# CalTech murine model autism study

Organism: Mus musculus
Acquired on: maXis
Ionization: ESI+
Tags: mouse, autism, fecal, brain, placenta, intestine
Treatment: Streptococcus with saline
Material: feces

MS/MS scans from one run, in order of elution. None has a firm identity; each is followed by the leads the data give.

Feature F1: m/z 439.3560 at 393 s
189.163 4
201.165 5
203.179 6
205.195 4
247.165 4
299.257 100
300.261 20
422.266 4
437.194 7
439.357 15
Composition C30H47O2+; not identified further. A better scan would help confirm this. Much of the strong signal is not assigned to this ion.

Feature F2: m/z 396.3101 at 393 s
85.029 32 C4H5O2+
118.073 3
173.032 3
192.042 3
217.196 4
351.134 3
373.875 3
381.282 3
394.273 7
396.311 100 C23H42NO4+ (precursor)
Ion formula probably C23H42NO4+. Class: Fatty Acyls.

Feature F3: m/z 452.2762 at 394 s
173.125 5
184.075 9 C12H10NO+
280.260 10
281.265 8
311.258 84 C19H35O3+
312.262 12
434.264 26 C21H41NO6P+ (H2O lost)
435.263 10
449.332 9
452.274 100 C21H43NO7P+ (precursor)
Composition C21H43NO7P+; not identified further. Class: Glycerophospholipids. A better scan would help confirm this.

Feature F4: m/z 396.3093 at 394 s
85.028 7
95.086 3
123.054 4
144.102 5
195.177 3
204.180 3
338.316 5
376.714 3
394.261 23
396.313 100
By mass alone: 144.102 C7H14NO2+, 95.086 C7H11+, 85.028 C4H5O2+. No formula scored well. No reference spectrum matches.

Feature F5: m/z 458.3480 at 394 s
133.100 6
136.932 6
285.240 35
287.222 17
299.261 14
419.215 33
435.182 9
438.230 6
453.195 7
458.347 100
By mass alone: 133.100 C10H13+. No formula scored well. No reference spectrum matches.

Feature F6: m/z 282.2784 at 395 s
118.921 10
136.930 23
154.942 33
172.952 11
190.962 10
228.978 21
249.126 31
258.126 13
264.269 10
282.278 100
Composition C18H36NO+; not identified further. A better scan would help confirm this. Much of the strong signal is not assigned to this ion.

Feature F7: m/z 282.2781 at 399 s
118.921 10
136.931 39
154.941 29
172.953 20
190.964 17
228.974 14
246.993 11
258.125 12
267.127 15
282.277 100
Ion formula probably C18H36NO+. A better scan would help confirm this. Much of the strong signal is not assigned to this ion.

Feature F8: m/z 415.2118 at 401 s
119.084 100 C9H11+
120.087 5
129.054 5 C6H9O3+
135.077 15
147.062 4
177.159 4
397.294 5
413.228 8
413.308 4
415.208 18 C24H31O6+ (precursor)
Ion formula probably C24H31O6+.

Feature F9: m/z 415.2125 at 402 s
85.027 9 C4H5O2+
119.059 8
119.085 100 C9H11+
129.061 7
133.064 6 C9H9O+
135.079 14
255.210 6 C19H27+
381.315 6
413.303 6
415.213 14 C24H31O6+ (precursor)
Composition C24H31O6+; not identified further. A better scan would help confirm this.

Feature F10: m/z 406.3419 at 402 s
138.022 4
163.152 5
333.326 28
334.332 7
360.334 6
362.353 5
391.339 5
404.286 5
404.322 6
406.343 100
Composition C24H44N3O2+; not identified further. A better scan would help confirm this.

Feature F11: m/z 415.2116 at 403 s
119.085 100 C9H11+
120.086 18
133.064 7 C9H9O+
135.081 22
146.052 6
187.144 8
413.154 8
413.224 8
413.278 12
415.208 29 C24H31O6+ (precursor)
Ion formula probably C24H31O6+.
Structure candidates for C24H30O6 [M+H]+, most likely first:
- Austinoneol, C=C1C2(C)CC3=C(C)C4(C=CC(=O)OC4(C)C)CCC3(C)C1(C(=O)OC)C(=O)C2O (0.18)
- none of these (0.82)

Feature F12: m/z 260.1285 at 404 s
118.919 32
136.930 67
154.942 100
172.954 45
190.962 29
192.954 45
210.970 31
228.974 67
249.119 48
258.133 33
Likely inorganic or metal-containing ion.

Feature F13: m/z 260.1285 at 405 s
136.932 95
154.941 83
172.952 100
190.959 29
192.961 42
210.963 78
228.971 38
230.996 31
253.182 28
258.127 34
Likely inorganic or metal-containing ion. A better scan would help confirm this.

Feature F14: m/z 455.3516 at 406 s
95.085 9 C7H11+
135.116 12 C10H15+
193.158 10 C13H21O+
243.172 7 C17H23O+
261.185 29 C17H25O2+
289.216 12 C19H29O2+
419.331 14 C30H43O+ (2 H2O lost)
437.342 54
438.344 15
455.352 100 C30H47O3+ (precursor)
Likely formula C30H46O3 ([M+H]+, ion C30H47O3+). Class: Prenol lipids.

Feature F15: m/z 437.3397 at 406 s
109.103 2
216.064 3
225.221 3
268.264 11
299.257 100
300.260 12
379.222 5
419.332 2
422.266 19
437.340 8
Composition C30H45O2+; not identified further. A better scan would help confirm this. Much of the strong signal is not assigned to this ion.

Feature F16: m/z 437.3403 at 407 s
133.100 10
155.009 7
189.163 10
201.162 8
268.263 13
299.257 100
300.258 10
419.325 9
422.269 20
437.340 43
Composition C30H45O2+; not identified further. A better scan would help confirm this. Much of the strong signal is not assigned to this ion.

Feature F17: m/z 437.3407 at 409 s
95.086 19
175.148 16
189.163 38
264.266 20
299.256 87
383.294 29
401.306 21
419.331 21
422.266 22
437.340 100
Composition C30H45O2+; not identified further.

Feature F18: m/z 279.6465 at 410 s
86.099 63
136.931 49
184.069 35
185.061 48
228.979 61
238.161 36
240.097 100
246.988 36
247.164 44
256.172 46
No formula scored well. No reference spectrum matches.

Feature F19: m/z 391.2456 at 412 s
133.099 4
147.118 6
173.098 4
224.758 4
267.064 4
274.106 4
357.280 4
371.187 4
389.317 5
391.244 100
Ion formula probably C21H36NaO5+. Another ion of the same compound would help confirm this.

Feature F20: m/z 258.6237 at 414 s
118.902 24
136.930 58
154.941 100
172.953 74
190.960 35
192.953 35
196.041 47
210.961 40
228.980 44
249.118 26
Likely inorganic or metal-containing ion. A better scan would help confirm this.

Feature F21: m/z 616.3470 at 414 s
122.057 20
139.112 19 C9H15O+
140.067 45
188.089 26
286.066 47 C8H17NO8P+
313.271 85 C19H37O3+
532.304 44 C26H47NO8P+ (CH8O4 lost)
598.339 27
613.407 18
616.341 100 C27H55NO12P+ (precursor)
Ion formula probably C27H55NO12P+. A better scan would help confirm this.
Structure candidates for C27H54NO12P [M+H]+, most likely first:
- CCCCCCCCCCCCCCCC(=O)OCC(O)COP(=O)(O)OCCNCC1(O)OCC(O)C(O)C1O (0.14)
- CCCCCCCCCCCCCCCC(=O)OC(CO)COP(=O)(O)OCCNCC1(O)OCC(O)C(O)C1O (0.06)
- none of these (0.80)

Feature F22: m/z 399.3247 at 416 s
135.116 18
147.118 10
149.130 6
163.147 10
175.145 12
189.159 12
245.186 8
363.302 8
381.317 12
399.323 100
Composition C27H43O2+; not identified further.

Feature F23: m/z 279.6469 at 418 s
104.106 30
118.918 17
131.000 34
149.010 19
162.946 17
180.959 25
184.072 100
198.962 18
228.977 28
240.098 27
No formula scored well. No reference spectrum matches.

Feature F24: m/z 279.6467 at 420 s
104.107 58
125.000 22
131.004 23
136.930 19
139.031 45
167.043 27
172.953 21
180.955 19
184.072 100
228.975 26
No formula scored well. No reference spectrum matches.

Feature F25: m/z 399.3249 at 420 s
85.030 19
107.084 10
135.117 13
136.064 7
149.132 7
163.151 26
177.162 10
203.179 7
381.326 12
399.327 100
Composition C27H43O2+; not identified further.

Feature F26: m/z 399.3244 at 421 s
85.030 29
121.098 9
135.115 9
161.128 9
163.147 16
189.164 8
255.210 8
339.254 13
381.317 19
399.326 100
Ion formula probably C27H43O2+.

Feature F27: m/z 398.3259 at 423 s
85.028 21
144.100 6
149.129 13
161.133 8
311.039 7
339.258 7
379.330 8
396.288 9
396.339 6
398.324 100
Ion formula probably C23H44NO4+.

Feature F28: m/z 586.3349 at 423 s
122.058 9 C7H8NO+
140.070 9 C7H10NO2+
158.081 27 C7H12NO3+
176.090 14 C7H14NO4+
313.273 60 C19H37O3+
314.277 12
532.302 45 C26H47NO8P+ (3 H2O lost)
533.304 12
550.310 9 C26H49NO9P+ (2 H2O lost)
586.335 100 C26H53NO11P+ (precursor)
Likely formula C26H52NO11P ([M+H]+, ion C26H53NO11P+). Class: Glycerophospholipids.

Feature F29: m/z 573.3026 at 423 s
155.010 8 C3H8O5P+
313.273 100 C19H37O3+
314.277 20
335.073 3
393.241 2
537.283 5 C25H46O10P+ (2 H2O lost)
552.321 2
555.290 16 C25H48O11P+ (H2O lost)
556.298 5
570.343 2
Likely the lipid LPI 16:0 (C25H49O12P, [M+H]+).

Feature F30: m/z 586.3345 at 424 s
122.060 9 C7H8NO+
158.081 18 C7H12NO3+
176.091 18 C7H14NO4+
313.272 50 C19H37O3+
314.275 13
514.287 9
532.303 46 C26H47NO8P+ (3 H2O lost)
533.305 15
550.315 8 C26H49NO9P+ (2 H2O lost)
586.336 100 C26H53NO11P+ (precursor)
Likely formula C26H52NO11P ([M+H]+, ion C26H53NO11P+). Class: Glycerophospholipids.

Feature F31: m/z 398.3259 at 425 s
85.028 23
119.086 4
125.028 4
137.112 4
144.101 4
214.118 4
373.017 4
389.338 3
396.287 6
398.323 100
Composition C23H44NO4+; not identified further.

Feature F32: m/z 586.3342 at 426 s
122.058 9
140.070 13 C7H10NO2+
158.080 38 C7H12NO3+
176.091 33 C7H14NO4+
313.273 100 C19H37O3+
314.277 20
532.302 61 C26H47NO8P+ (3 H2O lost)
533.305 13
550.310 16 C26H49NO9P+ (2 H2O lost)
586.336 93 C26H53NO11P+ (precursor)
Likely formula C26H52NO11P ([M+H]+, ion C26H53NO11P+). Class: Glycerophospholipids.

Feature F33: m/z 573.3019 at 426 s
155.009 12 C3H8O5P+
184.075 4
313.272 100 C19H37O3+
314.276 13
315.281 4
393.254 4 C23H38O3P+
537.290 5
555.294 21
556.299 6
571.358 3
Likely the lipid LPI 16:0 (C25H49O12P, [M+H]+).

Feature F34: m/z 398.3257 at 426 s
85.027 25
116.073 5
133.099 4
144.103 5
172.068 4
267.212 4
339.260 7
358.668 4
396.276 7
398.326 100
Ion formula probably C23H44NO4+.
